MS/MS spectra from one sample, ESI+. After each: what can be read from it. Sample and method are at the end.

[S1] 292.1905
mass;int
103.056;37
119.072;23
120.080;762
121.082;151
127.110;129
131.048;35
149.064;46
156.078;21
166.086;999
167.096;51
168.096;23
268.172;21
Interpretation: [M+H]+ of C17H25NO3; probably Phe-C8:0, CCCCCCCC(=O)NC(Cc1ccccc1)C(=O)O or a near isomer. Likely class: Carboxylic acids and derivatives. This scan alone may not settle the call. Eluted at 227 s.
Peak formulas, by exact mass: 166.086 C9H12NO2+ (loss of C8H14O); 120.080 C8H10N+ (loss of C9H16O3)
Candidates for C17H25NO3 [M+H]+, with the chance of each: Phe-C8:0, CCCCCCCC(=O)NC(Cc1ccccc1)C(=O)O: 0.38; something else: 0.62

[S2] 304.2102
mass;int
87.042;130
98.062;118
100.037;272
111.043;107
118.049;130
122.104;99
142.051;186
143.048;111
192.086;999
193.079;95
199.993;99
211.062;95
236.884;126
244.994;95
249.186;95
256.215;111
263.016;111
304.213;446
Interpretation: Likely formula C15H29NO5 ([M+H]+, ion C15H30NO5+). This scan alone may not settle the call. Eluted at 237 s.
Peak formulas, by exact mass: 304.213 C15H30NO5+ precursor; 192.086 C7H14NO5+ (loss of C8H16); 143.048 C10H7O+ (loss of C5H23NO4); 118.049 C4H8NO3+ (loss of C11H22O2); 111.043 C6H7O2+ (loss of C9H23NO3)

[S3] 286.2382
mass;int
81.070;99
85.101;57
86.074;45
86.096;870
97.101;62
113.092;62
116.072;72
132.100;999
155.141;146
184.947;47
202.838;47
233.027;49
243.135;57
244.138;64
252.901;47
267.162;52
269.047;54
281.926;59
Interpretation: Likely formula C16H31NO3 ([M+H]+, ion C16H32NO3+). This scan alone may not settle the call. Eluted at 265 s.
Peak formulas, by exact mass: 155.141 C10H19O+ (loss of C6H13NO2); 132.100 C6H14NO2+ (loss of C10H18O); 97.101 C7H13+ (loss of C9H19NO3); 86.096 C5H12N+; 85.101 C6H13+; 81.070 C6H9+

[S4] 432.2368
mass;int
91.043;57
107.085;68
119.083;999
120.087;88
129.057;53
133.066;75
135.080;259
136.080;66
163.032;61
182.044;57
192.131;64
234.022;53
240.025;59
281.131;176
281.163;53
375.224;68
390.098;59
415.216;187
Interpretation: The ion is C24H34NO6+. Much of the strong signal is not assigned to this ion. Eluted at 236 s.

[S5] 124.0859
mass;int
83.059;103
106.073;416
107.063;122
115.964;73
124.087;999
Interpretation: Tentative composition C6H10N3+. This scan alone may not settle the call. Eluted at 309 s.

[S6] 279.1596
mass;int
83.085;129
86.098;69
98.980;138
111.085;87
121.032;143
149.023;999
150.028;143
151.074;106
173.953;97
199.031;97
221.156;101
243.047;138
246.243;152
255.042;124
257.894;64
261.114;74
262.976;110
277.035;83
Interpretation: Likely formula C16H22O4 ([M+H]+, ion C16H23O4+). Likely class: Benzene and substituted derivatives. Eluted at 301 s.
Peak formulas, by exact mass: 151.074 C9H11O2+ (loss of C7H12O2); 149.023 C8H5O3+ (loss of C8H18O); 83.085 C6H11+ (loss of C10H12O4)
Candidates for C16H22O4 [M+H]+, with the chance of each: Dibutyl phthalate, CCCCOC(=O)c1ccccc1C(=O)OCCCC: 0.29; something else: 0.71

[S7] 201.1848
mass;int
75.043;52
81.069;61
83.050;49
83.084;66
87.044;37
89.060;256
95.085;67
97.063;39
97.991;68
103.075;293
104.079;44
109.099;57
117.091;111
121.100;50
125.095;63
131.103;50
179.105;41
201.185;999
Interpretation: [M+H]+ of C12H24O2; probably Dodecanoic acid, CCCCCCCCCCCC(=O)O or a near isomer. Likely class: Fatty Acyls. Eluted at 304 s.
Peak formulas, by exact mass: 201.185 C12H25O2+ precursor; 117.091 C6H13O2+ (loss of C6H12); 103.075 C5H11O2+ (loss of C7H14); 95.085 C7H11+ (loss of C5H14O2); 87.044 C4H7O2+ (loss of C8H18); 83.084 C6H11+ (loss of C6H14O2); 83.050 C5H7O+ (loss of C7H18O); 81.069 C6H9+ (loss of C6H16O2); 75.043 C3H7O2+ (loss of C9H18)
Candidates for C12H24O2 [M+H]+, with the chance of each: Dodecanoic acid, CCCCCCCCCCCC(=O)O: 0.46; Methyl undecanoate, CCCCCCCCCCC(=O)OC: 0.11; something else: 0.43

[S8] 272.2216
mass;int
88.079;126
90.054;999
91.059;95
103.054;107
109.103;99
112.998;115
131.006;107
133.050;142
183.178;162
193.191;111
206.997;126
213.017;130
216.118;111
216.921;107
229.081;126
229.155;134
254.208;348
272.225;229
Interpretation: Likely formula C15H29NO3 ([M+H]+, ion C15H30NO3+). Eluted at 252 s.

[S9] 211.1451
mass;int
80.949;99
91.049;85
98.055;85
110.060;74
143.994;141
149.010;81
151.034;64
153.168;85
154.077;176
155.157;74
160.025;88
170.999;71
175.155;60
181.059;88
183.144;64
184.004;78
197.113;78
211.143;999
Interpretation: The ion is C11H19N2O2+. This scan alone may not settle the call. Eluted at 261 s.

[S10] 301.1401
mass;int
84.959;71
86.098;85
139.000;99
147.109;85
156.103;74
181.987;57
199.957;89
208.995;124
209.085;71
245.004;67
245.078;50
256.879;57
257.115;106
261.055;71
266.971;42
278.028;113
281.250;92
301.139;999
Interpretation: Tentative composition C16H22NaO4+. This scan alone may not settle the call. Eluted at 300 s.

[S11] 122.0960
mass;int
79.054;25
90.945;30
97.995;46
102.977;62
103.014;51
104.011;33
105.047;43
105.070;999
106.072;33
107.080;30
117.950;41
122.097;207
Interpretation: The ion is C8H12N+. Likely class: Benzene and substituted derivatives. This scan alone may not settle the call. Eluted at 214 s.
Peak formulas, by exact mass: 122.097 C8H12N+ precursor; 105.070 C8H9+ (loss of NH3)

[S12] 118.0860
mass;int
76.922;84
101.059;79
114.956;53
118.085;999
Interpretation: The ion is C5H12NO2+. Eluted at 234 s.

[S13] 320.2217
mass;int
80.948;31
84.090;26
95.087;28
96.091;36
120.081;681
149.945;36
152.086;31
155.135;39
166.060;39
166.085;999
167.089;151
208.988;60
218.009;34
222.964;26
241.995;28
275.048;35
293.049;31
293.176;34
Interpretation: [M+H]+ of C19H29NO3; probably Phe-C10:0, CCCCCCCCCC(=O)NC(Cc1ccccc1)C(=O)O or a near isomer. This scan alone may not settle the call. Eluted at 269 s.
Peak formulas, by exact mass: 166.085 C9H12NO2+ (loss of C10H18O); 120.081 C8H10N+
Candidates for C19H29NO3 [M+H]+, with the chance of each: Phe-C10:0, CCCCCCCCCC(=O)NC(Cc1ccccc1)C(=O)O: 0.35; 2-(3,7-dimethyloctanoylamino)-3-phenylpropanoic acid, CC(C)CCCC(C)CC(=O)NC(Cc1ccccc1)C(=O)O: 0.03; something else: 0.62

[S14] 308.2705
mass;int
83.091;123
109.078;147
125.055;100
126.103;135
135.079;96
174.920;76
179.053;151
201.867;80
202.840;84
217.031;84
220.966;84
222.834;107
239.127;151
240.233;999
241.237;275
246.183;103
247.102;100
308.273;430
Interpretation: Tentative composition C18H34N3O+. This scan alone may not settle the call. Eluted at 293 s.
Peak formulas, by exact mass: 240.233 C15H30NO+ (loss of C3H4N2); 126.103 C6H12N3+ (loss of C12H22O)
Candidates for C18H33N3O [M+H]+, with the chance of each: N-(3-imidazol-1-ylpropyl)dodecanamide, CCCCCCCCCCCC(=O)NCCCn1ccnc1: 0.24; something else: 0.76

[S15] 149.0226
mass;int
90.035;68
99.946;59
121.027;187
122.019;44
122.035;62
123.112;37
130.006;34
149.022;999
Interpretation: The ion is C8H5O3+. This scan alone may not settle the call. Eluted at 211 s.

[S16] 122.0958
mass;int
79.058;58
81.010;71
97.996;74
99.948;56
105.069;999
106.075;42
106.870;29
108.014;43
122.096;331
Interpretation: The ion is C8H12N+. This scan alone may not settle the call. Eluted at 280 s.
Peak formulas, by exact mass: 122.096 C8H12N+ precursor; 105.069 C8H9+ (loss of NH3)

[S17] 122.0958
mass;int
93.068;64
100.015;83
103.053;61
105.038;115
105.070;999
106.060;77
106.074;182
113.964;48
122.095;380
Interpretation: The ion is C8H12N+. This scan alone may not settle the call. Eluted at 258 s.
Peak formulas, by exact mass: 122.095 C8H12N+ precursor; 105.070 C8H9+ (loss of NH3); 93.068 C7H9+ (loss of CH3N)

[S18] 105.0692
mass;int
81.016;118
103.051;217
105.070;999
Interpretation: The ion is C8H9+. This scan alone may not settle the call. Eluted at 292 s.

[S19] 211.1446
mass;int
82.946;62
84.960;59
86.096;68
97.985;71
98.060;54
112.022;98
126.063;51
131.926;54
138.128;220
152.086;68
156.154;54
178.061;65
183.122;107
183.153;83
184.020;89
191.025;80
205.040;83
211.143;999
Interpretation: [M+H]+ of C11H18N2O2; a weak lead is Cyclo(proline-leucine), CC(C)CC1NC(=O)C2CCCN2C1=O or something close to it. Eluted at 294 s.

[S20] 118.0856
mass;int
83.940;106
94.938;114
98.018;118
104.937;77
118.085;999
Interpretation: Tentative composition C5H12NO2+. Eluted at 299 s.

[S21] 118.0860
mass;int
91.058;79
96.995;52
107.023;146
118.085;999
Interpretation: The ion is C5H12NO2+. Eluted at 266 s.

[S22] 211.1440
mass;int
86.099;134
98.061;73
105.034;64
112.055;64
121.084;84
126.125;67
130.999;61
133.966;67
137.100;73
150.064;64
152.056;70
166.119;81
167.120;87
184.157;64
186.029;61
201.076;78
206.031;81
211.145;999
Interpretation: Tentative composition C11H19N2O2+. Eluted at 326 s.

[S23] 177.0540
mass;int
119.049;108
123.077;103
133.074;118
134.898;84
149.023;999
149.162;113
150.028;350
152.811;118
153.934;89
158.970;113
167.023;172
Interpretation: [M+H-H2O]+ of C10H10O4; best candidate, uncertain: Monoethyl phthalate, CCOC(=O)c1ccccc1C(=O)O. This scan alone may not settle the call. Eluted at 211 s.
Peak formulas, by exact mass: 149.023 C8H5O3+ (loss of C2H4); 119.049 C8H7O+ (loss of C2H2O2)
Candidates for C10H10O4 [M+H-H2O]+, with the chance of each: Monoethyl phthalate, CCOC(=O)c1ccccc1C(=O)O: 0.70; something else: 0.30

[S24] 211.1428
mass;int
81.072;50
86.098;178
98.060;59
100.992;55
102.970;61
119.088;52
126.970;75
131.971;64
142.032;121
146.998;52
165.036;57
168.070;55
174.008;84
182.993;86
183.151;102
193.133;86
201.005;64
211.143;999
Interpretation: The ion is C11H19N2O2+. This scan alone may not settle the call. Eluted at 262 s.

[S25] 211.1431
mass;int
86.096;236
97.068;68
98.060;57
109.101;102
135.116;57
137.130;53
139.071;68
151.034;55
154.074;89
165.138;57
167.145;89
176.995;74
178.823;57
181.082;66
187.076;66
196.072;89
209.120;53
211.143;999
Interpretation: Tentative composition C11H19N2O2+. Eluted at 219 s.

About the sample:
Study organism: Homo sapiens
Instrument: maXis
Study design: Culture supernatant extracts of human microbiome project bacterial isolates were profiled by LC-MS. Isolates were grown aerobically or anaerobically in different media (BHI, RCM, TSB), with blanks and QC included.
Preparation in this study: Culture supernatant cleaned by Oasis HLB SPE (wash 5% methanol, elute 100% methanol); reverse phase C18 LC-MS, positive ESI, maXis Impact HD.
Medium: tryptic soy broth
Setting: anaerobic
Extract: SPE, 100% methanol elution
Method: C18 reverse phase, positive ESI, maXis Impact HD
Material: culture supernatant
Strain: Gardnerella vaginalis JCP7276
Title: HMP cultures full set
MassIVE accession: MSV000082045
